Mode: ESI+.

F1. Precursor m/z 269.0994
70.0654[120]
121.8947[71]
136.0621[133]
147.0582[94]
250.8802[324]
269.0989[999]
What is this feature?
Fragments with one fitting formula: 136.0621 C5H6N5+, 70.0654 C4H8N+. Formula: undetermined. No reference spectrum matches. Retention time: 39 s.

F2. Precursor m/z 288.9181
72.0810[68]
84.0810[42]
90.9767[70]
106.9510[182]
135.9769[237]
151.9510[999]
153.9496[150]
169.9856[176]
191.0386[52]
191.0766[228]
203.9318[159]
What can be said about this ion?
Reads as inorganic or metal-containing ion. Retention time: 14 s.

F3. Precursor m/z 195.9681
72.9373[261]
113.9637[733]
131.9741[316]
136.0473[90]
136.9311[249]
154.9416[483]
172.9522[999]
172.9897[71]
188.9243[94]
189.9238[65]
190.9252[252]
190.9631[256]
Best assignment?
Reads as inorganic or metal-containing ion. Retention time: 40 s.

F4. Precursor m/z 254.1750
54.0239[54]
55.0216[52]
80.1149[56]
124.0753[283] = C7H10NO+ (C7H14O2 lost)
192.1381[999] = C12H18NO+ (C2H6O2 lost)
193.9910[67]
254.1756[640] = C14H24NO3+ (precursor)
Identity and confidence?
Best ion formula, uncertain: C14H24NO3+. Retention time: 63 s.
Ranked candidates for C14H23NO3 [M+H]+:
CC12CCC3(OCCO3)C(C)(C)C1CCNC2=O, p=0.09
CC12CCC3(OCCO3)C(C)(C)C1CCC2=NO, p=0.04
not listed, p=0.87

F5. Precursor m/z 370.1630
60.0812[42] = C3H10N+
86.0965[201] = C5H12N+
104.1070[705] = C5H14NO+
124.9998[106] = C2H6O4P+
136.0620[45]
184.0733[999] = C5H15NO4P+ (C9H14O4 lost)
258.1096[41] = C8H21NO6P+ (C6H8O2 lost)
370.1626[103] = C14H29NO8P+ (precursor)
What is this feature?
Tentatively the lipid LPC 6:1;O (C14H28NO8P, [M+H]+). Retention time: 25 s.

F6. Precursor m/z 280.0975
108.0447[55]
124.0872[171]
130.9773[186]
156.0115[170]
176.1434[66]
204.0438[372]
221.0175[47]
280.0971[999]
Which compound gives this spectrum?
Best ion formula, uncertain: C12H19NNaO3S+. Retention time: 144 s.

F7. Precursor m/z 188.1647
56.0499[53] = C3H6N+ (C7H16O2 lost)
74.0602[999] = C3H8NO+ (C7H14O lost)
88.0219[111]
146.0597[49]
164.9078[139]
What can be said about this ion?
Ion C10H22NO2+, likely [M+H]+ of C10H21NO2; structure open. Retention time: 132 s.

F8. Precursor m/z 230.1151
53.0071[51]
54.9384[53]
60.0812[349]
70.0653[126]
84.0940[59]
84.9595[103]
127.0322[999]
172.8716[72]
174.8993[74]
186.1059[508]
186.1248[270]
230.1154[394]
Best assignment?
Best ion formula, uncertain: C12H17NNaO2+. This ion alone may not settle the call. Some main peaks are unassigned, so the spectrum may be mixed. Retention time: 145 s.

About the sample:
Organism or sample type: Mus musculus
Instrument: Q Exactive
Study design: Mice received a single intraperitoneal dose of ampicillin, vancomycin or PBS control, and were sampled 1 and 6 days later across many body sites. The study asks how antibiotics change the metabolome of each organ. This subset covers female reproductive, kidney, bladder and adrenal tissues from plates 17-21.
Extract: methanol-water (1:1)
Material: kidney
Sex: female
Method: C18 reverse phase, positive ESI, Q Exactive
Data set: ABX 3D Mouse Plates 17-21
MassIVE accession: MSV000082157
